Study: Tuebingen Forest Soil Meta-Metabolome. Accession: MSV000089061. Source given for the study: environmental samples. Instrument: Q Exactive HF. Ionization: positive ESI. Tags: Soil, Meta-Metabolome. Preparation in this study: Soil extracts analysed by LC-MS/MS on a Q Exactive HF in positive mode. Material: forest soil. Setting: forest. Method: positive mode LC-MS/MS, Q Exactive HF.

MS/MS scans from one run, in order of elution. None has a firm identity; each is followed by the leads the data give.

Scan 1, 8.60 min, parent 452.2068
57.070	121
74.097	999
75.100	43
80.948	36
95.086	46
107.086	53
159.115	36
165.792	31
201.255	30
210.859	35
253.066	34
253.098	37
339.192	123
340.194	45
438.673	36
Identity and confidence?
Small ions: 107.086 C8H11+, 74.097 C4H12N+, 57.070 C4H9+.

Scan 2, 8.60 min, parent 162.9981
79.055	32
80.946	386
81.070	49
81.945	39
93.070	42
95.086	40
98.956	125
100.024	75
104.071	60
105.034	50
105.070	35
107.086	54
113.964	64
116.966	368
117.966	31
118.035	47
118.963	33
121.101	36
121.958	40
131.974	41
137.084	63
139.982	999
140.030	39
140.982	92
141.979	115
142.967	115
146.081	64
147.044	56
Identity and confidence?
Likely inorganic or metal-containing ion.

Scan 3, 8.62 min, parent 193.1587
57.070	107 [C4H9+ (C9H12O lost)]
58.066	322
69.070	176 [C5H9+ (C8H12O lost)]
81.070	302 [C6H9+ (C7H12O lost)]
83.086	216 [C6H11+ (C7H10O lost)]
89.060	160
93.070	297 [C7H9+ (C6H12O lost)]
95.049	185 [C6H7O+ (C7H14 lost)]
95.086	384 [C7H11+ (C6H10O lost)]
105.070	163 [C8H9+ (C5H12O lost)]
107.086	349 [C8H11+ (C5H10O lost)]
107.960	181
109.101	302 [C8H13+ (C5H8O lost)]
109.959	145
119.086	255 [C9H11+ (C4H10O lost)]
133.101	198 [C10H13+ (C3H8O lost)]
135.044	999
135.117	314 [C10H15+ (C3H6O lost)]
137.096	490 [C9H13O+ (C4H8 lost)]
141.970	215
147.117	148 [C11H15+ (C2H6O lost)]
149.060	111
149.133	103 [C11H17+ (C2H4O lost)]
151.112	101 [C10H15O+ (C3H6 lost)]
170.973	195
172.977	107
175.148	209 [C13H19+ (H2O lost)]
193.159	393 [C13H21O+ precursor]
Identity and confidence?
C13H21O+; most likely C13H20O as [M+H]+. No structure assigned.

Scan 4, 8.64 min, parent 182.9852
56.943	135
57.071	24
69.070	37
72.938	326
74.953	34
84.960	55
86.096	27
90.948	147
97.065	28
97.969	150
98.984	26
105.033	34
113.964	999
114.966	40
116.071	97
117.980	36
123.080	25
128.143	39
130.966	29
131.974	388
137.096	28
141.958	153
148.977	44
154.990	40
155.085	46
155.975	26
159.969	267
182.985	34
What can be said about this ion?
Likely inorganic or metal-containing ion.

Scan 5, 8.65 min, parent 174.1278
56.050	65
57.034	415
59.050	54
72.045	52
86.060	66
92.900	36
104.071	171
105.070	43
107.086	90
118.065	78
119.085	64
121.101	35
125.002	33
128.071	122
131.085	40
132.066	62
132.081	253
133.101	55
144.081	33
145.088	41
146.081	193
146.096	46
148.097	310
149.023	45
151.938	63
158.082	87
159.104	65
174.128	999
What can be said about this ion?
Tentative composition C12H16N+.

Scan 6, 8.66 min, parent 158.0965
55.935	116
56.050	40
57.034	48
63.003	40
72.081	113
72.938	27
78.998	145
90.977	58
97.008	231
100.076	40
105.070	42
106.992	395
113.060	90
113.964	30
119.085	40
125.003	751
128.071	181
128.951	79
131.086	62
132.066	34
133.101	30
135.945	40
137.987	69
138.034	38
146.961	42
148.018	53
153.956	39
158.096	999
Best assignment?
Small ions: 131.086 C10H11+, 105.070 C8H9+.

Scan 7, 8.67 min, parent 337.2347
57.071	88 [C4H9+]
67.055	49 [C5H7+]
69.070	77 [C5H9+]
74.097	280
80.948	51
81.070	63 [C6H9+]
83.086	122 [C6H11+]
93.070	70 [C7H9+]
95.086	71 [C7H11+]
109.102	66 [C8H13+]
121.101	51 [C9H13+]
133.101	47 [C10H13+]
209.114	85 [C10H18NaO3+ (C8H16O lost)]
219.749	88
337.235	999 [C18H34NaO4+ precursor]
Best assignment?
Tentative composition C18H34NaO4+. This spectrum alone may not be enough to confirm it.

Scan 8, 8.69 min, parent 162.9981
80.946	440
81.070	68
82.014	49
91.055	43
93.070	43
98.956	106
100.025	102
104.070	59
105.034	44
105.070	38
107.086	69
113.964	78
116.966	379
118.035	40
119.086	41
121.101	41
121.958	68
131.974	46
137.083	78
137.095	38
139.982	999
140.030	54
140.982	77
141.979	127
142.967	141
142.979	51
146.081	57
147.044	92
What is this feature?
Likely inorganic or metal-containing ion.

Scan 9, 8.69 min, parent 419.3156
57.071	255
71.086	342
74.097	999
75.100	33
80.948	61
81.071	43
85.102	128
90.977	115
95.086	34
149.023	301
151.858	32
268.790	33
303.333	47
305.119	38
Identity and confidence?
Ion formula C26H43O4+; adduct and structure open. Much of the strong signal is not assigned to this ion.

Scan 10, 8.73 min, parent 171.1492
55.055	112 [C4H7+ (C5H12N2O lost)]
57.034	521 [C3H5O+ (C6H14N2 lost)]
57.071	54 [C4H9+ (C5H10N2O lost)]
72.045	925 [C3H6NO+ (C6H13N lost)]
83.086	234 [C6H11+ (C3H8N2O lost)]
86.061	40 [C4H8NO+ (C5H11N lost)]
87.044	41
89.071	999 [C3H9N2O+ (C6H10 lost)]
90.904	125
98.060	46 [C5H8NO+ (C4H11N lost)]
100.112	55 [C6H14N+ (C3H5NO lost)]
105.055	52
118.065	85
122.020	185
131.086	141
131.930	148
132.004	43
132.066	59
132.081	303
143.085	40
145.088	48
146.081	296
148.977	60
149.940	281
150.014	305
158.096	39
159.104	81
171.149	802 [C9H19N2O+ precursor]
Identity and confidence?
C9H19N2O+; most likely C9H18N2O as [M+H]+. No structure assigned.

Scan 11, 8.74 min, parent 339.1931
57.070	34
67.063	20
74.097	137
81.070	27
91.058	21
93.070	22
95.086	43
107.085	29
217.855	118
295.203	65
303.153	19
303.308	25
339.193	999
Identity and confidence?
Ion formula C20H28NaO3+; adduct and structure open. This scan alone may not settle the call.

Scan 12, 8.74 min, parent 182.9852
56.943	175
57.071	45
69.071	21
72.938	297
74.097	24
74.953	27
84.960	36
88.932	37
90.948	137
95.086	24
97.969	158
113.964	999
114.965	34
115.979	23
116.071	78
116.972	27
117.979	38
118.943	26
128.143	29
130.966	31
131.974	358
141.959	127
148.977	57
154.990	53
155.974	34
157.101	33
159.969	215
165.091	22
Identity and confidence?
Likely inorganic or metal-containing ion.

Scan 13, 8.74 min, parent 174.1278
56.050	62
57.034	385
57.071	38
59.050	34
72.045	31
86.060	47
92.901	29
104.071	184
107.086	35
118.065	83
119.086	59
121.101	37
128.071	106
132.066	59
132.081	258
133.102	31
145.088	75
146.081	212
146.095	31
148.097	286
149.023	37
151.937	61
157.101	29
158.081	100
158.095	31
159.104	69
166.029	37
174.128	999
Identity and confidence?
Tentative composition C12H16N+.

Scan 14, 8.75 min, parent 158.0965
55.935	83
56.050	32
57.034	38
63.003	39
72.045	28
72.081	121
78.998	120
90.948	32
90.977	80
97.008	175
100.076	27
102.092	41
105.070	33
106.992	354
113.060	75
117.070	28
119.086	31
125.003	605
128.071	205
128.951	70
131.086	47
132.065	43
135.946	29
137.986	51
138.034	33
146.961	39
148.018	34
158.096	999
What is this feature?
Small ions: 131.086 C10H11+, 105.070 C8H9+, 56.050 C3H6N+.

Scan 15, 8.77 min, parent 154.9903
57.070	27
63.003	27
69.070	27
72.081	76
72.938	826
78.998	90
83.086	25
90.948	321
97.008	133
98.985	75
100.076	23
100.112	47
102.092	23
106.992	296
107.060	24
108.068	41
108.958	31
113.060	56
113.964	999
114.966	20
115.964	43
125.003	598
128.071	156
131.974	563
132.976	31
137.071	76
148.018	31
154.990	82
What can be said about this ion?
Probably not a sample metabolite as such: iron adduct ion, FeC4H7N2O+.

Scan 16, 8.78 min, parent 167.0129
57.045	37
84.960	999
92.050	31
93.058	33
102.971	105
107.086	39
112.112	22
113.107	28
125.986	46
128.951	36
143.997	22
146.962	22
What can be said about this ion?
Likely inorganic or metal-containing ion.

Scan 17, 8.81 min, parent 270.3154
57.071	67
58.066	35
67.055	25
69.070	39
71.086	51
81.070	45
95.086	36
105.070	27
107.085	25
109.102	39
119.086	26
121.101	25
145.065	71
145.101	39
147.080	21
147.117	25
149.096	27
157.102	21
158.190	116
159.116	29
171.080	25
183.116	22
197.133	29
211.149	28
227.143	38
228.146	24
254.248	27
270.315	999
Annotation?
Tentative composition C18H40N+.

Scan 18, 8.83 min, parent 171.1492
55.055	146 [C4H7+ (C5H12N2O lost)]
57.034	461 [C3H5O+ (C6H14N2 lost)]
72.045	934 [C3H6NO+ (C6H13N lost)]
83.086	278 [C6H11+ (C3H8N2O lost)]
88.953	53
89.071	999 [C3H9N2O+ (C6H10 lost)]
90.074	45
90.904	144
98.060	46 [C5H8NO+ (C4H11N lost)]
100.112	57 [C6H14N+ (C3H5NO lost)]
105.055	44
118.065	99
122.019	219
131.085	91
131.930	166
132.065	68
132.081	355
143.085	64
144.080	42
145.088	56
146.081	239
146.094	45
148.018	43
148.978	48
149.940	280
150.014	253
159.104	84
171.149	852 [C9H19N2O+ precursor]
What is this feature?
C9H19N2O+; most likely C9H18N2O as [M+H]+. No structure assigned.

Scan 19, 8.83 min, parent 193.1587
57.070	167 [C4H9+ (C9H12O lost)]
58.066	381
59.050	129 [C3H7O+ (C10H14 lost)]
69.070	202 [C5H9+ (C8H12O lost)]
81.070	300 [C6H9+ (C7H12O lost)]
83.086	359 [C6H11+ (C7H10O lost)]
89.060	187
93.070	301 [C7H9+ (C6H12O lost)]
95.049	192 [C6H7O+ (C7H14 lost)]
95.086	480 [C7H11+ (C6H10O lost)]
105.070	207 [C8H9+ (C5H12O lost)]
107.086	523 [C8H11+ (C5H10O lost)]
107.960	198
109.101	392 [C8H13+ (C5H8O lost)]
109.958	232
119.086	277 [C9H11+ (C4H10O lost)]
123.080	179 [C8H11O+ (C5H10 lost)]
133.101	300 [C10H13+ (C3H8O lost)]
135.044	999
135.117	449 [C10H15+ (C3H6O lost)]
137.096	700 [C9H13O+ (C4H8 lost)]
141.970	245
147.116	234 [C11H15+ (C2H6O lost)]
149.096	125 [C10H13O+ (C3H8 lost)]
167.070	112
170.973	241
175.148	292 [C13H19+ (H2O lost)]
193.159	770 [C13H21O+ precursor]
What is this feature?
C13H21O+; most likely C13H20O as [M+H]+. No structure assigned.
